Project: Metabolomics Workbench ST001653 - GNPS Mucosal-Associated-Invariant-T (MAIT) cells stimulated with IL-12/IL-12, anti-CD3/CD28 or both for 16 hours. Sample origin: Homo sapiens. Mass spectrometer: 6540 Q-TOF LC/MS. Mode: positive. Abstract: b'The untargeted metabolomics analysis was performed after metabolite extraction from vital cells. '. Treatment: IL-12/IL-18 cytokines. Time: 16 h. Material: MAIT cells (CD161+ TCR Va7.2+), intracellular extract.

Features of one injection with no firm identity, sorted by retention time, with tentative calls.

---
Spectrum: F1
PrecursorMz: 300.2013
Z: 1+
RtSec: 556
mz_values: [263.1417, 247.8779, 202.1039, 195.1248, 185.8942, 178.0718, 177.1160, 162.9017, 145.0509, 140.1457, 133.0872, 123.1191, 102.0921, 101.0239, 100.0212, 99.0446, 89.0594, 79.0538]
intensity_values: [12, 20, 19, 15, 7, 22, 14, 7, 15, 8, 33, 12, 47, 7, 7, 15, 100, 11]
assignment: [null, null, null, "C11H17NO2+•", null, null, null, null, null, null, null, null, null, "C4H5O3+", null, "C5H7O2+", "C4H9O2+", "C6H7+"]
Call: Composition C12H30NO7+; not identified further. This scan alone may not settle the call. (p = 0.98)

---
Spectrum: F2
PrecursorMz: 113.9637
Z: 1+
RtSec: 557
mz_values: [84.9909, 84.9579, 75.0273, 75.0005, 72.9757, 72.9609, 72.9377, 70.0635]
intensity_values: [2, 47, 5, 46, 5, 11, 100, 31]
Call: Likely inorganic or metal-containing ion. This scan alone may not settle the call. (p = 0.77)

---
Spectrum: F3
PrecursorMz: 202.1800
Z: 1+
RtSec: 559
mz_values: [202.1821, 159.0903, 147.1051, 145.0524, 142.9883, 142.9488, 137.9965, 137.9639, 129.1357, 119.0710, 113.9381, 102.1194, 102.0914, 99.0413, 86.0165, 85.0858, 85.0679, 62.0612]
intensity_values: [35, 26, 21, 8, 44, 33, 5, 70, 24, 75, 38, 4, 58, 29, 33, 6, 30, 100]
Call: Tentative composition C11H24NO2+. Much of the strong signal is not assigned to this ion.

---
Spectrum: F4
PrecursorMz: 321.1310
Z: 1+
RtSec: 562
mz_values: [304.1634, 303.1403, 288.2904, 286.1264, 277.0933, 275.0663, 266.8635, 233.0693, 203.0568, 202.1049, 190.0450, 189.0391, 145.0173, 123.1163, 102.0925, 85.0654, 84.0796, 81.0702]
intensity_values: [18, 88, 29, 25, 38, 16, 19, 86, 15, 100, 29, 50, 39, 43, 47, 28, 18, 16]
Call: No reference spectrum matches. No formula scored well. Small ions: 123.1163 C9H15+, 85.0654 C5H9O+, 81.0702 C6H9+.

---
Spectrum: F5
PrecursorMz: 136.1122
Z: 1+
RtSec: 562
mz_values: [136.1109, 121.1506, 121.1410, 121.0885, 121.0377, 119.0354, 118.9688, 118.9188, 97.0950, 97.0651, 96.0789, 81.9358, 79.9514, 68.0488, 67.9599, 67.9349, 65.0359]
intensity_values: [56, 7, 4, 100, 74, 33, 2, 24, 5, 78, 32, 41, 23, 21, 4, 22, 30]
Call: Composition C9H14N+; not identified further. Much of the strong signal is not assigned to this ion.

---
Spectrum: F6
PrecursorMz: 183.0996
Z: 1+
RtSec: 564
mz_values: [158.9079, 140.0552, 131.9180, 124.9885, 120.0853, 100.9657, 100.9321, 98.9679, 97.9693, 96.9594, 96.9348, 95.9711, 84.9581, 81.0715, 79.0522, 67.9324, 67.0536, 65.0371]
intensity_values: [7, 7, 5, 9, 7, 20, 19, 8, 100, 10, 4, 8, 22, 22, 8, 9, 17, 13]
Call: Likely inorganic or metal-containing ion. This scan alone may not settle the call. (p = 0.76)

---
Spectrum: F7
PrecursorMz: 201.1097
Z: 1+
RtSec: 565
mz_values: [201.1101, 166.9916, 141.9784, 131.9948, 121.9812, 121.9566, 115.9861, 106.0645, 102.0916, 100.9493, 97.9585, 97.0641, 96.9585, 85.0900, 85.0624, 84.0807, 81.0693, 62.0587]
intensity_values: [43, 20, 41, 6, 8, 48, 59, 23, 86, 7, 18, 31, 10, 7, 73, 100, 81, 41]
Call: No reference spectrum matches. No formula scored well. Small ions: 106.0645 C7H8N+, 84.0807 C5H10N+, 81.0693 C6H9+. Commonly read as 84.0807 (lysine or pipecolate immonium), though other structures fit.

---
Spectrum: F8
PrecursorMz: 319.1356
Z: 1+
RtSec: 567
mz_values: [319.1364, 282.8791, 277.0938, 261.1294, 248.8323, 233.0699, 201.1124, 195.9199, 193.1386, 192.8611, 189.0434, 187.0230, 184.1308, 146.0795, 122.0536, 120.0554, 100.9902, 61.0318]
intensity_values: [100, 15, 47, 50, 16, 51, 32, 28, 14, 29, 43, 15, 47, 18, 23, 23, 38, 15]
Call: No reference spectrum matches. No formula scored well. Small ions: 120.0554 C6H6N3+.

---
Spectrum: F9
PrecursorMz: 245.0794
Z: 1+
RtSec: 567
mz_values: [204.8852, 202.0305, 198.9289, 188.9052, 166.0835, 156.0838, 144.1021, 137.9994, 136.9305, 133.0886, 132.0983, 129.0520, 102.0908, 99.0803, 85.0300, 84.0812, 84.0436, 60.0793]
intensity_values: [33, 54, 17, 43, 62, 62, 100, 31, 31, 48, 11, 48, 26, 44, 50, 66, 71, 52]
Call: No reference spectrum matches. No formula scored well. Small ions: 84.0812 C5H10N+, 84.0436 C4H6NO+. Commonly read as 84.0812 (lysine or pipecolate immonium), 84.0436 (glutamate or glutamine fragment), though other structures fit.

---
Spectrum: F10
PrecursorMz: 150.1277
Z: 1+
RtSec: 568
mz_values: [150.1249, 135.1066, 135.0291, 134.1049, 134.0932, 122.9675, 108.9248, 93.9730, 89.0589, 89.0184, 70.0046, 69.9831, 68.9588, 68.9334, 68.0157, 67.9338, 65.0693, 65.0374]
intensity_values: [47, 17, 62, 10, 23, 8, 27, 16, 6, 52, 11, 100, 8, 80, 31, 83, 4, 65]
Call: Tentative composition C10H16N+. Much of the strong signal is not assigned to this ion.

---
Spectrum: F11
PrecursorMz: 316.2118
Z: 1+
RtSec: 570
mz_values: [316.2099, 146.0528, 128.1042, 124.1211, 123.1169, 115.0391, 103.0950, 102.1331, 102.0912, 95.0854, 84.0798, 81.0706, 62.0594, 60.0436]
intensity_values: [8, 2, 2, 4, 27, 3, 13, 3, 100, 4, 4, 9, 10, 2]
assignment: ["C16H30NO5+ precursor", null, null, null, "C9H15+", null, null, null, "C5H12NO+", null, "C5H10N+", "C6H9+", "C2H8NO+", null]
Call: Ion C16H30NO5+, likely [M+H]+ of C16H29NO5; structure open. Class: Fatty Acyls. (p = 0.89).
Chance of each structure for C16H29NO5 [M+H]+: 11% COC(=O)CCC(=O)OCCN1C(C)(C)CC(O)CC1(C)C; 3% CC1(C)CC(OC(=O)CCCC(=O)O)CC(C)(C)N1CCO (in silico); 3% COC(=O)CCC(=O)OC1CC(C)(C)N(CCO)C(C)(C)C1 (in silico); 83% not listed

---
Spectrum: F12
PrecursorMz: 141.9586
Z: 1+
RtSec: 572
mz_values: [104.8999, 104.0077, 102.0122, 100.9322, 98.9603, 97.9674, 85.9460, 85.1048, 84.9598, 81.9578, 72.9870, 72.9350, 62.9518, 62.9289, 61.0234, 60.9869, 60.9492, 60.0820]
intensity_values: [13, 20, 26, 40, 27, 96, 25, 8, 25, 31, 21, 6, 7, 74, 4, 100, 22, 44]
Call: Likely inorganic or metal-containing ion. (p = 0.80)

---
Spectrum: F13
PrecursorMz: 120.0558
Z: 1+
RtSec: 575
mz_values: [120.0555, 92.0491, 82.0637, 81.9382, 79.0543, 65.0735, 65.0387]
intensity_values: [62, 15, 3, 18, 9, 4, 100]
assignment: ["C6H6N3+ precursor", null, null, null, null, null, "C5H5+"]
Call: Likely Benzotriazole, c1ccc2n[nH]nc2c1 (C6H5N3, [M+H]+). Class: Benzotriazoles. (p = 0.90).
Chance of each structure for C6H5N3 [M+H]+: 90% Benzotriazole, c1ccc2n[nH]nc2c1; 10% not listed

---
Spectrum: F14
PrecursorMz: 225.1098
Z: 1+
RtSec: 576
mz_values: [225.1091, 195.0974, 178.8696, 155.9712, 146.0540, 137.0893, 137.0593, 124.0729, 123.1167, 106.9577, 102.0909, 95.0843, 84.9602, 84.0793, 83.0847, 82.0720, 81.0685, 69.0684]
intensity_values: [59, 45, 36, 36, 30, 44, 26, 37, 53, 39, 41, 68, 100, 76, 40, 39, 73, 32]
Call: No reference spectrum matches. No formula scored well. Small ions: 123.1167 C9H15+, 83.0847 C6H11+.

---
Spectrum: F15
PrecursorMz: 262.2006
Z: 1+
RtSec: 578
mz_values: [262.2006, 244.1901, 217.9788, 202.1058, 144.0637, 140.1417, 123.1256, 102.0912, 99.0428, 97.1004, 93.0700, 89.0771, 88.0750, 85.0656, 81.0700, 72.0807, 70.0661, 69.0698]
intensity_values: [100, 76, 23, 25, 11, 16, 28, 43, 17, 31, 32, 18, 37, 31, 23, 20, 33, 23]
assignment: ["C13H28NO4+ precursor", "C13H26NO3+", null, null, null, null, null, "C5H12NO+", null, "C7H13+", "C7H9+", null, "C4H10NO+", "C5H9O+", "C6H9+", "C4H10N+", null, "C5H9+"]
Call: Ion C13H28NO4+, likely [M+H]+ of C13H27NO4; structure open. (p = 0.81).
Chance of each structure: 19% Brassylic acid, O=C(O)CCCCCCCCCCCC(=O)O as [M+NH4]+; 4% 2-heptyl-2-(hydroxymethyl)piperidine-3,4,5-triol, CCCCCCCC1(CO)NCC(O)C(O)C1O as [M+H]+; 77% not listed
